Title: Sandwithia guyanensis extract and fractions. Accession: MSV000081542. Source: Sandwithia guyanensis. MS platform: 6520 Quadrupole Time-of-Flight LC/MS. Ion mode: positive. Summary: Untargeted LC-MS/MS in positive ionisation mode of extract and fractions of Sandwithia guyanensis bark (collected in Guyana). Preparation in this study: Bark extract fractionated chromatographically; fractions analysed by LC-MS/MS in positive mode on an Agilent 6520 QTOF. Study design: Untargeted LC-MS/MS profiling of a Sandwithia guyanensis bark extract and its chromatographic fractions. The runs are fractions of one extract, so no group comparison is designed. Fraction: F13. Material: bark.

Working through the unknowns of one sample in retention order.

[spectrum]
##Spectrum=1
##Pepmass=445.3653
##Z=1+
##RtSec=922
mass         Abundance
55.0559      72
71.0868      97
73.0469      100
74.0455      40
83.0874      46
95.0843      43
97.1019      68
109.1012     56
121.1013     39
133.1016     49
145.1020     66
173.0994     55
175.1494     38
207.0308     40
Tentative composition C29H49O3+.

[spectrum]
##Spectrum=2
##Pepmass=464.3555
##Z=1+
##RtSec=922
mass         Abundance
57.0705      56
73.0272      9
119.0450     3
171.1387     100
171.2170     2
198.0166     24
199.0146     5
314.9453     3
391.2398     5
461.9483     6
Likely Tetraethylene glycol di(2-ethylhexanoate), CCCCC(CC)C(=O)OCCOCCOCCOCCOC(=O)C(CC)CCCC (C24H46O7, [M+NH4]+). A better scan would help confirm this. (p = 0.85).
Chance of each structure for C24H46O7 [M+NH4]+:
- Tetraethylene glycol di(2-ethylhexanoate), CCCCC(CC)C(=O)OCCOCCOCCOCCOC(=O)C(CC)CCCC (85%)
- not listed (15%)
Assigned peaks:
- 57.0705 = C4H9+ (*CCCC)
- 171.1387 = C10H19O2+ (*CCOC(=O)C(CC)CCCC)

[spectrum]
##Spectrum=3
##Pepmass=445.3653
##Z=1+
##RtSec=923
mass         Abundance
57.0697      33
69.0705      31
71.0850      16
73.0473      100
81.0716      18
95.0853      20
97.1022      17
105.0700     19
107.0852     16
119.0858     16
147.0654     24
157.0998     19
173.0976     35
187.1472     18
Ion formula C29H49O3+; adduct and structure open. A better scan would help confirm this.

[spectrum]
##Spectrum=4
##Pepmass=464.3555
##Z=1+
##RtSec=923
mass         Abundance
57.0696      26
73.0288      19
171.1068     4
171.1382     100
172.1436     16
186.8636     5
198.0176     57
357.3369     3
Likely Tetraethylene glycol di(2-ethylhexanoate), CCCCC(CC)C(=O)OCCOCCOCCOCCOC(=O)C(CC)CCCC (C24H46O7, [M+NH4]+). A better scan would help confirm this. (p = 0.85).
Chance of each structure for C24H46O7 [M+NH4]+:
- Tetraethylene glycol di(2-ethylhexanoate), CCCCC(CC)C(=O)OCCOCCOCCOCCOC(=O)C(CC)CCCC (85%)
- not listed (15%)
Assigned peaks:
- 57.0696 = C4H9+ (*CCCC)
- 73.0288 = C3H5O2+
- 171.1382 = C10H19O2+ (*CCOC(=O)C(CC)CCCC)

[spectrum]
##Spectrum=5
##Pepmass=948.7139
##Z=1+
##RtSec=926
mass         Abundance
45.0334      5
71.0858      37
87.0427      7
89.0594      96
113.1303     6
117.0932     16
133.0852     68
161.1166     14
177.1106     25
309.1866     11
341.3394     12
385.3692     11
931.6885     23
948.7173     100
Ion C48H102NO16+, likely [M+NH4]+ of C48H98O16; structure open. (p = 0.82).
Chance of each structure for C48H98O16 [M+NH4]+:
- CCCCCCCCCCCCCCCCCCOCCOCCOCCOCCOCCOCCOCCOCCOCCOCCOCCOCCOCCOCCOCCO (48%)
- not listed (52%)
Assigned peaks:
- 45.0334 = C2H5O+
- 71.0858 = C5H11+
- 89.0594 = C4H9O2+
- 133.0852 = C6H13O3+
- 161.1166 = C8H17O3+
- 385.3692 = C24H49O3+
- 948.7173 = C48H102NO16+ precursor

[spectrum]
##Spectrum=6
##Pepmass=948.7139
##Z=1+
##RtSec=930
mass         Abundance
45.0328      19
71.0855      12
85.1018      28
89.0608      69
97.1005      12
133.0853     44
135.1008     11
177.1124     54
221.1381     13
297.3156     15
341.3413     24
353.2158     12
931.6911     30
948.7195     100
Ion C48H102NO16+, likely [M+NH4]+ of C48H98O16; structure open. Likely class: Organooxygen compounds. (p = 0.92).
Chance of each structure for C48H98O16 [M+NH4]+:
- CCCCCCCCCCCCCCCCCCOCCOCCOCCOCCOCCOCCOCCOCCOCCOCCOCCOCCOCCOCCOCCO (29%)
- not listed (71%)
Assigned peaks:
- 45.0328 = C2H5O+
- 71.0855 = C5H11+
- 85.1018 = C6H13+
- 97.1005 = C7H13+
- 133.0853 = C6H13O3+
- 135.1008 = C6H15O3+
- 177.1124 = C8H17O4+
- 221.1381 = C10H21O5+
- 297.3156 = C20H41O+
- 341.3413 = C22H45O2+
- 353.2158 = C16H33O8+
- 931.6911 = C48H99O16+
- 948.7195 = C48H102NO16+ precursor

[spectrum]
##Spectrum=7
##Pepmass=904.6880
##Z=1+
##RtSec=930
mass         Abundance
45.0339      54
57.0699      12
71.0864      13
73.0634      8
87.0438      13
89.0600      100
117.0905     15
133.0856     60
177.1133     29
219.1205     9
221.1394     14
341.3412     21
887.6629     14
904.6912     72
Tentative composition C46H98NO15+. (p = 0.57).
Chance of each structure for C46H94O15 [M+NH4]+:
- CCCCCCCCCCCCCCCCCCOCCOCCOCCOCCOCCOCCOCCOCCOCCOCCOCCOCCOCCOCCO (38%)
- not listed (62%)
Assigned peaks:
- 45.0339 = C2H5O+
- 57.0699 = C4H9+
- 71.0864 = C5H11+
- 87.0438 = C4H7O2+
- 89.0600 = C4H9O2+
- 117.0905 = C6H13O2+
- 133.0856 = C6H13O3+
- 221.1394 = C10H21O5+
- 341.3412 = C22H45O2+
- 887.6629 = C46H95O15+
- 904.6912 = C46H98NO15+ precursor

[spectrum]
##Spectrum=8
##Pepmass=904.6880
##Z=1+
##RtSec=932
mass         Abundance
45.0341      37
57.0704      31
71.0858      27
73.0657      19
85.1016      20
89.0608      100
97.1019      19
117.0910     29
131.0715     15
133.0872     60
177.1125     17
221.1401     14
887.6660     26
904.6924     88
Ion C46H98NO15+, likely [M+NH4]+ of C46H94O15; structure open. (p = 0.74).
Chance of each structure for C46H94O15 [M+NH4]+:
- CCCCCCCCCCCCCCCCCCOCCOCCOCCOCCOCCOCCOCCOCCOCCOCCOCCOCCOCCOCCO (38%)
- not listed (62%)
Assigned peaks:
- 45.0341 = C2H5O+
- 57.0704 = C4H9+
- 71.0858 = C5H11+
- 73.0657 = C4H9O+
- 85.1016 = C6H13+
- 97.1019 = C7H13+
- 117.0910 = C6H13O2+
- 177.1125 = C8H17O4+
- 887.6660 = C46H95O15+
- 904.6924 = C46H98NO15+ precursor

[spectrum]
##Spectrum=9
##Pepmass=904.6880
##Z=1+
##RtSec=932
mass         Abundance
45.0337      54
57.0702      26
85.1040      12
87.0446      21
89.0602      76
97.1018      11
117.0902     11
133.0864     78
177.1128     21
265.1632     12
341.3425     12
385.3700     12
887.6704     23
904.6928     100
Ion C46H98NO15+, likely [M+NH4]+ of C46H94O15; structure open. (p = 0.74).
Chance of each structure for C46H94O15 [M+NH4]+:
- CCCCCCCCCCCCCCCCCCOCCOCCOCCOCCOCCOCCOCCOCCOCCOCCOCCOCCOCCOCCO (38%)
- not listed (62%)
Assigned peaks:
- 45.0337 = C2H5O+
- 57.0702 = C4H9+
- 87.0446 = C4H7O2+
- 89.0602 = C4H9O2+
- 97.1018 = C7H13+
- 117.0902 = C6H13O2+
- 133.0864 = C6H13O3+
- 177.1128 = C8H17O4+
- 341.3425 = C22H45O2+
- 385.3700 = C27H47N+•
- 887.6704 = C46H95O15+
- 904.6928 = C46H98NO15+ precursor

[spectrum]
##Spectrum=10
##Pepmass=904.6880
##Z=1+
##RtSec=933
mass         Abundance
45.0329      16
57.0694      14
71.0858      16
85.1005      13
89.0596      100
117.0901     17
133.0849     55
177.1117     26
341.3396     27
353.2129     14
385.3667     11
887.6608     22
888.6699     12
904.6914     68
Tentative composition C46H98NO15+. (p = 0.57).
Chance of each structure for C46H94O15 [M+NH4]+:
- CCCCCCCCCCCCCCCCCCOCCOCCOCCOCCOCCOCCOCCOCCOCCOCCOCCOCCOCCOCCO (20%)
- not listed (80%)
Assigned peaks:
- 45.0329 = C2H5O+
- 57.0694 = C4H9+
- 71.0858 = C5H11+
- 85.1005 = C6H13+
- 89.0596 = C4H9O2+
- 117.0901 = C6H13O2+
- 177.1117 = C8H17O4+
- 353.2129 = C23H29O3+
- 385.3667 = C24H49O3+
- 904.6914 = C46H98NO15+ precursor

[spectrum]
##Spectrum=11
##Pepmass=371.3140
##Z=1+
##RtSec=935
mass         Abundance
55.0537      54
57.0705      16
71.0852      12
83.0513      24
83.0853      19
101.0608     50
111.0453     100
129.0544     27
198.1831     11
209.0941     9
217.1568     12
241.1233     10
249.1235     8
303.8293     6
Ion formula C22H43O4+; adduct and structure open.

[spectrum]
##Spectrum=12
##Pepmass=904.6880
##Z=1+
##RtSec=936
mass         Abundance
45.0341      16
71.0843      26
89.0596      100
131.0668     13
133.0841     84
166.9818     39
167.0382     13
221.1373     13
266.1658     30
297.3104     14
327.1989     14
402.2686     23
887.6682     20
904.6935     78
Tentative composition C46H98NO15+. A better scan would help confirm this. (p = 0.72).
Chance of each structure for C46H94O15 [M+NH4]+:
- CCCCCCCCCCCCCCCCCCOCCOCCOCCOCCOCCOCCOCCOCCOCCOCCOCCOCCOCCOCCO (24%)
- not listed (76%)
Assigned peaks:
- 45.0341 = C2H5O+
- 89.0596 = C4H9O2+
- 166.9818 = C3H3O8+
- 266.1658 = C19H22O+•
- 327.1989 = C24H25N+•
- 887.6682 = C46H95O15+
- 904.6935 = C46H98NO15+ precursor

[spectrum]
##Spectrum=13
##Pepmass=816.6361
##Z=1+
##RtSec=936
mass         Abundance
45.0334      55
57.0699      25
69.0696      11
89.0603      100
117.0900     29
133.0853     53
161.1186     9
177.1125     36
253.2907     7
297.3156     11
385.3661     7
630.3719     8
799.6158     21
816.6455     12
Tentatively CCCCCCCCCCCCCCCCCCOCCOCCOCCOCCOCCOCCOCCOCCOCCOCCOCCOCCO or a related isomer (C42H86O13, [M+NH4]+). Likely class: Organooxygen compounds. (p = 0.52).
Chance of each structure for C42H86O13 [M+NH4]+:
- CCCCCCCCCCCCCCCCCCOCCOCCOCCOCCOCCOCCOCCOCCOCCOCCOCCOCCO (38%)
- not listed (62%)
Assigned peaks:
- 45.0334 = C2H5O+
- 57.0699 = C4H9+
- 69.0696 = C5H9+
- 89.0603 = C4H9O2+
- 133.0853 = C6H13O3+
- 177.1125 = C8H17O4+
- 297.3156 = C20H41O+
- 385.3661 = C24H49O3+
- 799.6158 = C42H87O13+
- 816.6455 = C42H90NO13+ precursor

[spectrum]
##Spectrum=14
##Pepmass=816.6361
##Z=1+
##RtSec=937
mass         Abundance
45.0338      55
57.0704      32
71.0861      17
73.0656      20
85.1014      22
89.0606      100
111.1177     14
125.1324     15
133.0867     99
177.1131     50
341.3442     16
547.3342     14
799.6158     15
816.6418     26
Tentatively CCCCCCCCCCCCCCCCCCOCCOCCOCCOCCOCCOCCOCCOCCOCCOCCOCCOCCO or a related isomer (C42H86O13, [M+NH4]+). Likely class: Organooxygen compounds. (p = 0.52).
Chance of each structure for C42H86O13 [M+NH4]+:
- CCCCCCCCCCCCCCCCCCOCCOCCOCCOCCOCCOCCOCCOCCOCCOCCOCCOCCO (38%)
- not listed (62%)
Assigned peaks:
- 45.0338 = C2H5O+
- 57.0704 = C4H9+
- 71.0861 = C5H11+
- 73.0656 = C4H9O+
- 85.1014 = C6H13+
- 89.0606 = C4H9O2+
- 111.1177 = C8H15+
- 125.1324 = C9H17+
- 133.0867 = C6H13O3+
- 177.1131 = C8H17O4+
- 547.3342 = C24H51O13+
- 799.6158 = C42H87O13+
- 816.6418 = C42H90NO13+ precursor

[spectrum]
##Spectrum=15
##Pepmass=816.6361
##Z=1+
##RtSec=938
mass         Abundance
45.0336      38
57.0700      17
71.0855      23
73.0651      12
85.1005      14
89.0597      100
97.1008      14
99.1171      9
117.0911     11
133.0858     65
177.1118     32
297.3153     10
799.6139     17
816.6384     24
Tentatively CCCCCCCCCCCCCCCCCCOCCOCCOCCOCCOCCOCCOCCOCCOCCOCCOCCOCCO or a related isomer (C42H86O13, [M+NH4]+). Likely class: Organooxygen compounds. (p = 0.52).
Chance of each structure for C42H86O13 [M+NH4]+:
- CCCCCCCCCCCCCCCCCCOCCOCCOCCOCCOCCOCCOCCOCCOCCOCCOCCOCCO (38%)
- not listed (62%)
Assigned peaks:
- 45.0336 = C2H5O+
- 57.0700 = C4H9+
- 71.0855 = C5H11+
- 73.0651 = C4H9O+
- 85.1005 = C6H13+
- 89.0597 = C4H9O2+
- 97.1008 = C7H13+
- 99.1171 = C7H15+
- 117.0911 = C6H13O2+
- 133.0858 = C6H13O3+
- 177.1118 = C8H17O4+
- 297.3153 = C20H41O+
- 799.6139 = C42H87O13+
- 816.6384 = C42H90NO13+ precursor

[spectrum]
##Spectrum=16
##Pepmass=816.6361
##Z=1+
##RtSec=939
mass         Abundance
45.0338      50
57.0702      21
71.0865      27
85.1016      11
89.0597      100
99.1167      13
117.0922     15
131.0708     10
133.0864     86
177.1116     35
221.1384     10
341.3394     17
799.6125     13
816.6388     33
Tentatively CCCCCCCCCCCCCCCCCCOCCOCCOCCOCCOCCOCCOCCOCCOCCOCCOCCOCCO or a related isomer (C42H86O13, [M+NH4]+). (p = 0.52).
Chance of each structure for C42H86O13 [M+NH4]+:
- CCCCCCCCCCCCCCCCCCOCCOCCOCCOCCOCCOCCOCCOCCOCCOCCOCCOCCO (38%)
- not listed (62%)
Assigned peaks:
- 45.0338 = C2H5O+
- 57.0702 = C4H9+
- 71.0865 = C5H11+
- 85.1016 = C6H13+
- 89.0597 = C4H9O2+
- 99.1167 = C7H15+
- 131.0708 = C6H11O3+
- 133.0864 = C6H13O3+
- 177.1116 = C8H17O4+
- 221.1384 = C10H21O5+
- 799.6125 = C42H87O13+
- 816.6388 = C42H90NO13+ precursor

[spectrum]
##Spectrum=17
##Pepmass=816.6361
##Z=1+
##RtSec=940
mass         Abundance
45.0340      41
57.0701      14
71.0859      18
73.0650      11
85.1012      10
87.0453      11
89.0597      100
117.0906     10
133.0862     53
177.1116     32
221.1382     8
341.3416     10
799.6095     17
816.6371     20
Tentatively CCCCCCCCCCCCCCCCCCOCCOCCOCCOCCOCCOCCOCCOCCOCCOCCOCCOCCO or a related isomer (C42H86O13, [M+NH4]+). Likely class: Organooxygen compounds. (p = 0.52).
Chance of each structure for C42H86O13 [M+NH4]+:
- CCCCCCCCCCCCCCCCCCOCCOCCOCCOCCOCCOCCOCCOCCOCCOCCOCCOCCO (38%)
- not listed (62%)
Assigned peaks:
- 45.0340 = C2H5O+
- 57.0701 = C4H9+
- 71.0859 = C5H11+
- 73.0650 = C4H9O+
- 85.1012 = C6H13+
- 89.0597 = C4H9O2+
- 117.0906 = C6H13O2+
- 133.0862 = C6H13O3+
- 177.1116 = C8H17O4+
- 221.1382 = C10H21O5+
- 341.3416 = C22H45O2+
- 816.6371 = C42H90NO13+ precursor

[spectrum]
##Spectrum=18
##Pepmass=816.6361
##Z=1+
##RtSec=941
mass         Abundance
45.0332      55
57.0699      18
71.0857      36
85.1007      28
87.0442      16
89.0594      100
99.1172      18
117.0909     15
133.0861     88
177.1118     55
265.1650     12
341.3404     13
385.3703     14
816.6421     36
Tentatively CCCCCCCCCCCCCCCCCCOCCOCCOCCOCCOCCOCCOCCOCCOCCOCCOCCOCCO or a related isomer (C42H86O13, [M+NH4]+). (p = 0.52).
Chance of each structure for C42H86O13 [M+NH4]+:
- CCCCCCCCCCCCCCCCCCOCCOCCOCCOCCOCCOCCOCCOCCOCCOCCOCCOCCO (38%)
- not listed (62%)
Assigned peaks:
- 45.0332 = C2H5O+
- 57.0699 = C4H9+
- 71.0857 = C5H11+
- 85.1007 = C6H13+
- 87.0442 = C4H7O2+
- 89.0594 = C4H9O2+
- 99.1172 = C7H15+
- 117.0909 = C6H13O2+
- 133.0861 = C6H13O3+
- 177.1118 = C8H17O4+
- 265.1650 = C12H25O6+
- 341.3404 = C22H45O2+
- 385.3703 = C27H47N+•
- 816.6421 = C42H90NO13+ precursor

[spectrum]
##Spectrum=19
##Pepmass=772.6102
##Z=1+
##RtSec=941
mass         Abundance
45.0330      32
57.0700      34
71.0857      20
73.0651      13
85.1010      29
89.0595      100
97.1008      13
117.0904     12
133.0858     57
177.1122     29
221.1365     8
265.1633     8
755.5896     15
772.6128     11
Tentatively CCCCCCCCCCCCCCCCCCOCCOCCOCCOCCOCCOCCOCCOCCOCCOCCOCCO or a related isomer (C40H82O12, [M+NH4]+). (p = 0.55).
Chance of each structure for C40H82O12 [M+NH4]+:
- CCCCCCCCCCCCCCCCCCOCCOCCOCCOCCOCCOCCOCCOCCOCCOCCOCCO (55%)
- not listed (45%)
Assigned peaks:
- 45.0330 = C2H5O+
- 57.0700 = C4H9+
- 71.0857 = C5H11+
- 73.0651 = C4H9O+
- 85.1010 = C6H13+
- 89.0595 = C4H9O2+
- 97.1008 = C7H13+
- 117.0904 = C6H13O2+
- 133.0858 = C6H13O3+
- 177.1122 = C8H17O4+
- 755.5896 = C40H83O12+
- 772.6128 = C40H86NO12+ precursor

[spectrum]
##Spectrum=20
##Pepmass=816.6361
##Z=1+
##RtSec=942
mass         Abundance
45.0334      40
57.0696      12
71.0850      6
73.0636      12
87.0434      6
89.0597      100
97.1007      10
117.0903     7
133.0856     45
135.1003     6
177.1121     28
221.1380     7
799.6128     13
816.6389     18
Tentatively CCCCCCCCCCCCCCCCCCOCCOCCOCCOCCOCCOCCOCCOCCOCCOCCOCCOCCO or a related isomer (C42H86O13, [M+NH4]+). (p = 0.52).
Chance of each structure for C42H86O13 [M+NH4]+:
- CCCCCCCCCCCCCCCCCCOCCOCCOCCOCCOCCOCCOCCOCCOCCOCCOCCOCCO (38%)
- not listed (62%)
Assigned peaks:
- 45.0334 = C2H5O+
- 57.0696 = C4H9+
- 71.0850 = C5H11+
- 87.0434 = C4H7O2+
- 89.0597 = C4H9O2+
- 97.1007 = C7H13+
- 117.0903 = C6H13O2+
- 133.0856 = C6H13O3+
- 177.1121 = C8H17O4+
- 221.1380 = C10H21O5+
- 799.6128 = C42H87O13+
- 816.6389 = C42H90NO13+ precursor

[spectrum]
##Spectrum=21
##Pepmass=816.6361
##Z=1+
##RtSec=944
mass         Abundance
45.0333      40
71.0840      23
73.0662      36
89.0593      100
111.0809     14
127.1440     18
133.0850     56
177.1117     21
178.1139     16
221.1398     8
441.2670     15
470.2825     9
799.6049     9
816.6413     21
Tentative composition C42H90NO13+. The call may need more than this one scan. (p = 0.58).
Chance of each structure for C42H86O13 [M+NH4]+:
- CCCCCCCCCCCCCCCCCCOCCOCCOCCOCCOCCOCCOCCOCCOCCOCCOCCOCCO (21%)
- not listed (79%)
Assigned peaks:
- 45.0333 = C2H5O+
- 89.0593 = C4H9O2+
- 111.0809 = C7H11O+
- 133.0850 = C6H13O3+
- 177.1117 = C8H17O4+
- 816.6413 = C42H90NO13+ precursor

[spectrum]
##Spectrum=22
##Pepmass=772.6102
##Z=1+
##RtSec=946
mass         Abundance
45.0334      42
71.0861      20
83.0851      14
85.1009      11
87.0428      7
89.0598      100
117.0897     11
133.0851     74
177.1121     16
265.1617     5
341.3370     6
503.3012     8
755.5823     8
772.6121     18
Tentative composition C40H86NO12+. A better scan would help confirm this. (p = 0.72).
Assigned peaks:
- 45.0334 = C2H5O+
- 71.0861 = C5H11+
- 83.0851 = C6H11+
- 85.1009 = C6H13+
- 89.0598 = C4H9O2+
- 133.0851 = C6H13O3+
- 177.1121 = C8H17O4+
- 772.6121 = C40H86NO12+ precursor

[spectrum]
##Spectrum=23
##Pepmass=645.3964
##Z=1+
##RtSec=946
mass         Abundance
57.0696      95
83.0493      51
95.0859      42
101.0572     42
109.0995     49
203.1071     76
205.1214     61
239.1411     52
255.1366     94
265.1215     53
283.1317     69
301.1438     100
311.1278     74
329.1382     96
Tentative composition C37H57O9+. A better scan would help confirm this.

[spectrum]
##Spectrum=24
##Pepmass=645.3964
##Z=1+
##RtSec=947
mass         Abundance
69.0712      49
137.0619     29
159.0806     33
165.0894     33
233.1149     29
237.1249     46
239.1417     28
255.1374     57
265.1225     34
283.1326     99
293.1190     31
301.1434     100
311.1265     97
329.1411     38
Tentative composition C37H57O9+.

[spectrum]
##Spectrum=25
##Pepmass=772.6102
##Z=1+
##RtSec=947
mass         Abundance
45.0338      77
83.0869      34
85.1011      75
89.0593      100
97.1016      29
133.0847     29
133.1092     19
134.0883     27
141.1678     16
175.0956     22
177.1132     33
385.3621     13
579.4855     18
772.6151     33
Ion C40H86NO12+, likely [M+NH4]+ of C40H82O12; structure open. (p = 0.74).
Chance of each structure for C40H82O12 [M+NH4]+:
- CCCCCCCCCCCCCCCCCCOCCOCCOCCOCCOCCOCCOCCOCCOCCOCCOCCO (37%)
- CCCCCCCCCCCCCCCCOCCOC(CC)COCCOCCOCCOCCOCCOCCOCCOCCOCCO (5%)
- not listed (58%)
Assigned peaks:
- 45.0338 = C2H5O+
- 85.1011 = C6H13+
- 89.0593 = C4H9O2+
- 97.1016 = C7H13+
- 175.0956 = C8H15O4+
- 177.1132 = C8H17O4+
- 579.4855 = C32H67O8+
- 772.6151 = C40H86NO12+ precursor

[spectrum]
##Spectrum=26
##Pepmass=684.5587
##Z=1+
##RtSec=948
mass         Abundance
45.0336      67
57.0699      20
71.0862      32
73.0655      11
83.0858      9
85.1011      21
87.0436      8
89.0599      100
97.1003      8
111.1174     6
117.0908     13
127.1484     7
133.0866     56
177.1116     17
Tentatively CCCCCCCCCCCCCCCCCCOCCOCCOCCOCCOCCOCCOCCOCCOCCO or a related isomer (C36H74O10, [M+NH4]+). (p = 0.53).
Chance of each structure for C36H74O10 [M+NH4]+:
- CCCCCCCCCCCCCCCCCCOCCOCCOCCOCCOCCOCCOCCOCCOCCO (53%)
- not listed (47%)
Assigned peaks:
- 45.0336 = C2H5O+
- 57.0699 = C4H9+
- 71.0862 = C5H11+
- 73.0655 = C4H9O+
- 83.0858 = C6H11+
- 85.1011 = C6H13+
- 87.0436 = C4H7O2+
- 97.1003 = C7H13+
- 111.1174 = C8H15+
- 117.0908 = C6H13O2+
- 127.1484 = C9H19+

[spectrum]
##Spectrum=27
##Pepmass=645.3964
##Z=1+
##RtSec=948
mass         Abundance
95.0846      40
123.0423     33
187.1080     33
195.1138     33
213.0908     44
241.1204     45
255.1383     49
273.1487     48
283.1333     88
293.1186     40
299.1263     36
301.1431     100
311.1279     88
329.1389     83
Tentative composition C37H57O9+. (p = 0.88).
Assigned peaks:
- 95.0846 = C7H11+
- 213.0908 = C14H13O2+
- 255.1383 = C17H19O2+
- 273.1487 = C17H21O3+
- 283.1333 = C18H19O3+
- 293.1186 = C19H17O3+
- 301.1431 = C18H21O4+
- 311.1279 = C19H19O4+
- 329.1389 = C19H21O5+

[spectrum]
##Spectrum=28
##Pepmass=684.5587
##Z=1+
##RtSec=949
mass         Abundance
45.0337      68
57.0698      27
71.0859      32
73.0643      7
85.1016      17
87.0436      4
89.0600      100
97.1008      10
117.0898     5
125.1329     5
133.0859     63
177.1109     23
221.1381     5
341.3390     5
Tentatively CCCCCCCCCCCCCCCCCCOCCOCCOCCOCCOCCOCCOCCOCCOCCO or a related isomer (C36H74O10, [M+NH4]+). (p = 0.53).
Chance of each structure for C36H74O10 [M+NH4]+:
- CCCCCCCCCCCCCCCCCCOCCOCCOCCOCCOCCOCCOCCOCCOCCO (53%)
- not listed (47%)
Assigned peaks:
- 45.0337 = C2H5O+
- 57.0698 = C4H9+
- 71.0859 = C5H11+
- 73.0643 = C4H9O+
- 85.1016 = C6H13+
- 87.0436 = C4H7O2+
- 97.1008 = C7H13+
- 125.1329 = C9H17+

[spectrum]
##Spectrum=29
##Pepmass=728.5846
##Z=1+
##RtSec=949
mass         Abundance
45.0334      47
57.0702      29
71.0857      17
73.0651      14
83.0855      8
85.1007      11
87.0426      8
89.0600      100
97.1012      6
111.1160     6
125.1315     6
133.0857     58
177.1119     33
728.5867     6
Tentatively CCCCCCCCCCCCCCCCCCOCCOCCOCCOCCOCCOCCOCCOCCOCCOCCO or a related isomer (C38H78O11, [M+NH4]+). Likely class: Organooxygen compounds. (p = 0.52).
Chance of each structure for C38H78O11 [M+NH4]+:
- CCCCCCCCCCCCCCCCCCOCCOCCOCCOCCOCCOCCOCCOCCOCCOCCO (43%)
- not listed (57%)
Assigned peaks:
- 45.0334 = C2H5O+
- 57.0702 = C4H9+
- 71.0857 = C5H11+
- 73.0651 = C4H9O+
- 83.0855 = C6H11+
- 85.1007 = C6H13+
- 97.1012 = C7H13+
- 111.1160 = C8H15+
- 125.1315 = C9H17+
- 728.5867 = C38H82NO11+ precursor
